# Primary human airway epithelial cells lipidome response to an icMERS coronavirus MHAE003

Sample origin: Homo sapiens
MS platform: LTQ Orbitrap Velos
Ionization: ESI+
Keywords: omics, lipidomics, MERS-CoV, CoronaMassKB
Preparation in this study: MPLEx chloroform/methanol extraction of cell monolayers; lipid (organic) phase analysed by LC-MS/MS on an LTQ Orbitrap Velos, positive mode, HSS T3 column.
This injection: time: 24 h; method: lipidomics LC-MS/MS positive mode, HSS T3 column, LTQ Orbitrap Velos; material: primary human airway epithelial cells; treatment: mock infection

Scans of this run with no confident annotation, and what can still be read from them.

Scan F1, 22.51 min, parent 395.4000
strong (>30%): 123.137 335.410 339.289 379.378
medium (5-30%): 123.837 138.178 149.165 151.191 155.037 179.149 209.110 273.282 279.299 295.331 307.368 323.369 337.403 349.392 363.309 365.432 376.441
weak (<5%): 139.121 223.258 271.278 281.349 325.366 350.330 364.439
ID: The ion is C25H51N2O+. This scan alone may not settle the call. Some main peaks are unassigned, so the spectrum may be mixed.

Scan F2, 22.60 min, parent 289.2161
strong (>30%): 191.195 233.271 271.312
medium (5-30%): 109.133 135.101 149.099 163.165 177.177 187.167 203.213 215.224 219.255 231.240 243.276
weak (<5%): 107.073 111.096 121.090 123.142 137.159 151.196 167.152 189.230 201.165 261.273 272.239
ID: The ion is C19H29O2+. This scan alone may not settle the call. Some main peaks are unassigned, so the spectrum may be mixed.

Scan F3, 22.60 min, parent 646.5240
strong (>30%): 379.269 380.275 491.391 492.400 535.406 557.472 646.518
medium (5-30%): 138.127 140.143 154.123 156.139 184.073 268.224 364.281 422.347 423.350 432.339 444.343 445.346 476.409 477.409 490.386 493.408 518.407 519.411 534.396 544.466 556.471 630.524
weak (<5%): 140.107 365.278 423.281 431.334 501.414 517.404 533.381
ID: Reads as inorganic or metal-containing ion. This scan alone may not settle the call. Estimated probability 0.75.
